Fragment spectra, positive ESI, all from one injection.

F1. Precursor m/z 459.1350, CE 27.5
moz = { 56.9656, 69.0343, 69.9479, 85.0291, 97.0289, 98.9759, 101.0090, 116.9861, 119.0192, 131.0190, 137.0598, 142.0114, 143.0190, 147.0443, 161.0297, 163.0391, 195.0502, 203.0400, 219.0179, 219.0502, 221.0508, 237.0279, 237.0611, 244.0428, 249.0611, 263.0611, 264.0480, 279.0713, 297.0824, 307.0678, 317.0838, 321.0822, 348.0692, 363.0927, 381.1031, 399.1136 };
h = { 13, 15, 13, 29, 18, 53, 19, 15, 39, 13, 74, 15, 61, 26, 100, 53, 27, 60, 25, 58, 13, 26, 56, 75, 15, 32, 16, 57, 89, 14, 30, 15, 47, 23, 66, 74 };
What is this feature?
Precursor loses C2H4O2 to 399.1136, C6H10O5 to 297.0824, C6H12O6 to 279.0713. Low-mass fragments fit 97.0289 C5H5O2+, 85.0291 C4H5O2+. No formula scored well. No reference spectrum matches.

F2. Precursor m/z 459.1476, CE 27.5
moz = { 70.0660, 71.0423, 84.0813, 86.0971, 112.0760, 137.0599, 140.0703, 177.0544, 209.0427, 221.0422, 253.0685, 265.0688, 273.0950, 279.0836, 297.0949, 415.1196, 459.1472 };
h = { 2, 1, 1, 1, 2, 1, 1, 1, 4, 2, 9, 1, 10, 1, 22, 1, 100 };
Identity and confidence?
Precursor loses C6H10O5 to 297.0949. Low-mass fragments fit 112.0760 C6H10NO+, 86.0971 C5H12N+, 84.0813 C5H10N+. No formula scored well. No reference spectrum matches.

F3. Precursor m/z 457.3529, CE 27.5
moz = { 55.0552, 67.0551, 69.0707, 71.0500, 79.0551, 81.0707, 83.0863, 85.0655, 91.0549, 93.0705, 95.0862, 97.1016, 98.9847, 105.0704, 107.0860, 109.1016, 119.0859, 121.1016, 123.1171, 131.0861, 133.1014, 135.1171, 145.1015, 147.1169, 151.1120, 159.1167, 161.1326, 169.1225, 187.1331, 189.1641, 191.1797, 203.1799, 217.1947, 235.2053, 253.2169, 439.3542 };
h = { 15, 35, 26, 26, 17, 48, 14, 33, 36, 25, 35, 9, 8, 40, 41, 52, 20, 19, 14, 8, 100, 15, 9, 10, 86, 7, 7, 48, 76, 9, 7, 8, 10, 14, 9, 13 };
ann = ["C4H7+", "C5H7+", "C5H9+", "C4H7O+", "C6H7+", "C6H9+", "C6H11+", "C5H9O+", "C7H7+", "C7H9+", "C7H11+", "C7H13+", "", "C8H9+", "C8H11+", "C8H13+", "C9H11+", "C9H13+", "C9H15+", "C10H11+", "C10H13+", "C10H15+", "C11H13+", "C11H15+", "C10H15O+", "C12H15+", "C12H17+", "C10H17O2+", "C10H19O3+", "C14H21+", "C14H23+", "C15H23+", "C16H25+", "C16H27O+", "C16H29O2+", ""]
Best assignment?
Ion formula probably C26H49O6+. Estimated probability 0.59.

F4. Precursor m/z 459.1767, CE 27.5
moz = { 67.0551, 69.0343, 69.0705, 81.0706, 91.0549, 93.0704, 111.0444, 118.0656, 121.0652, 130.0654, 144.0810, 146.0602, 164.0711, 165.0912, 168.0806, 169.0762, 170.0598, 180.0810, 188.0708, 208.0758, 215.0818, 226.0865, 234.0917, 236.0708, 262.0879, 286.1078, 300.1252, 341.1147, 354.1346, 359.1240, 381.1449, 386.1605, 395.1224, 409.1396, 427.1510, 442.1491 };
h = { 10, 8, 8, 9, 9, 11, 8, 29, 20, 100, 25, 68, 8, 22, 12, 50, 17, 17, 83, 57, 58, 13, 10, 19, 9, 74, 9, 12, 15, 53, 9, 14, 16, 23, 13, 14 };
ann = ["C5H7+", "C4H5O+", "C5H9+", "C6H9+", "C7H7+", "C7H9+", "C6H7O2+", "C8H8N+", "C8H9O+", "C9H8N+", "C10H10N+", "C9H8NO+", "C9H10NO2+", "C10H13O2+", "C12H10N+", "C11H9N2+", "C11H8NO+", "C13H10N+", "C11H10NO2+", "C14H10NO+", "C12H11N2O2+", "C14H12NO2+", "C16H12NO+", "C15H10NO2+", "C17H12NO2+ (loss of C6H15NO6)", "C16H16NO4+ (loss of C7H11NO4)", "", "C18H17N2O5+ (loss of C5H10O3)", "C20H20NO5+ (loss of C3H7NO3)", "C18H19N2O6+ (loss of C5H8O2)", "C21H21N2O5+ (loss of C2H6O3)", "C21H24NO6+ (loss of C2H3NO2)", "", "C22H21N2O6+ (loss of CH6O2)", "C22H23N2O7+ (loss of CH4O)", ""]
Best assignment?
Ion formula probably C23H27N2O8+. Estimated probability 0.80.

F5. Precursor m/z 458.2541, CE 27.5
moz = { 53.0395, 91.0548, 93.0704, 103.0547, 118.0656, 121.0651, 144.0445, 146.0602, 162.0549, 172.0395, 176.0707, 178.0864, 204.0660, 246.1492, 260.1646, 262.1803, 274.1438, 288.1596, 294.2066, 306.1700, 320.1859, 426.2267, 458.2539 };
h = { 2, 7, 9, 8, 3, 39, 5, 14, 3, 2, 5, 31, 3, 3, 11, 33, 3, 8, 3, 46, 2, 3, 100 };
ann = ["C4H5+", "C7H7+", "C7H9+", "C8H7+", "C8H8N+", "C8H9O+", "C9H6NO+", "C9H8NO+", "C9H8NO2+", "C10H6NO2+", "C10H10NO2+", "C10H12NO2+", "C11H10NO3+", "C15H20NO2+", "C16H22NO2+ (loss of C10H14O4)", "C16H24NO2+ (loss of C10H12O4)", "C16H20NO3+ (loss of C10H16O3)", "C17H22NO3+ (loss of C9H14O3)", "C17H28NO3+ (loss of C9H8O3)", "C17H24NO4+ (loss of C9H12O2)", "C18H26NO4+ (loss of C8H10O2)", "", "C26H36NO6+ (precursor)"]
What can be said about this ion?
Ion formula probably C26H36NO6+. Estimated probability 0.87.

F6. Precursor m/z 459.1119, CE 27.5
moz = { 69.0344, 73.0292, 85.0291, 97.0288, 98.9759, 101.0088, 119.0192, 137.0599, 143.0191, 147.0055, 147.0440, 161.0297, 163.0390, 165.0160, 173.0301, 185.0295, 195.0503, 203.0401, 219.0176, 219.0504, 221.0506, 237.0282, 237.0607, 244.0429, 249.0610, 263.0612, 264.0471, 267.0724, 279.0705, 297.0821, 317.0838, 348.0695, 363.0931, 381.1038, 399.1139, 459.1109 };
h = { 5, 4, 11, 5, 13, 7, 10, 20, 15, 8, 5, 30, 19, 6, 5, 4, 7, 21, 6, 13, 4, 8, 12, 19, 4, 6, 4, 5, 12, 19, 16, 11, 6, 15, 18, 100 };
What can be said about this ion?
Low-mass fragments fit 97.0288 C5H5O2+, 85.0291 C4H5O2+, 73.0292 C3H5O2+. No formula scored well. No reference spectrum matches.

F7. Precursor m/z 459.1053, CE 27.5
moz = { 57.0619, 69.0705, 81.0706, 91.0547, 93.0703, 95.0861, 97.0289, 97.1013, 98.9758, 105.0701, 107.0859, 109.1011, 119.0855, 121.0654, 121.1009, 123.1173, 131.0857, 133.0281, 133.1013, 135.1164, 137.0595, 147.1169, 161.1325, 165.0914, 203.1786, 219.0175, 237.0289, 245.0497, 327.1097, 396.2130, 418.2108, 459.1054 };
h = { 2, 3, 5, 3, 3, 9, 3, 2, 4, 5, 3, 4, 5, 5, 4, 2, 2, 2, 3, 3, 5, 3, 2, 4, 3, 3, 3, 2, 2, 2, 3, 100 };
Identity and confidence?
Low-mass fragments fit 161.1325 C12H17+, 147.1169 C11H15+, 133.1013 C10H13+, 131.0857 C10H11+, 123.1173 C9H15+, 121.0654 C8H9O+, 119.0855 C9H11+, 109.1011 C8H13+, 107.0859 C8H11+, 105.0701 C8H9+, 97.1013 C7H13+, 97.0289 C5H5O2+, 95.0861 C7H11+, 93.0703 C7H9+, 91.0547 C7H7+, 81.0706 C6H9+, 69.0705 C5H9+. Possible markers: 91.0547 (benzyl or tropylium). No formula scored well. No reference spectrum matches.

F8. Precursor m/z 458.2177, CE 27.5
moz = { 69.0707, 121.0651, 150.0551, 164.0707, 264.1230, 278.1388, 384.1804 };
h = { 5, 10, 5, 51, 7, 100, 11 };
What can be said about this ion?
Formula candidates: C25H32NO7+, score 0.90. If C25H32NO7+: main product ions: 384.1804 C22H26NO5+, 278.1388 C15H20NO4+, 264.1230 C14H18NO4+, 164.0707 C9H10NO2+, 150.0551 C8H8NO2+, 121.0651 C8H9O+, 69.0707 C5H9+. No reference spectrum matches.

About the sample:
Source given for the study: Osmanthus fragrans
Mass spectrometer: Q Exactive
Project: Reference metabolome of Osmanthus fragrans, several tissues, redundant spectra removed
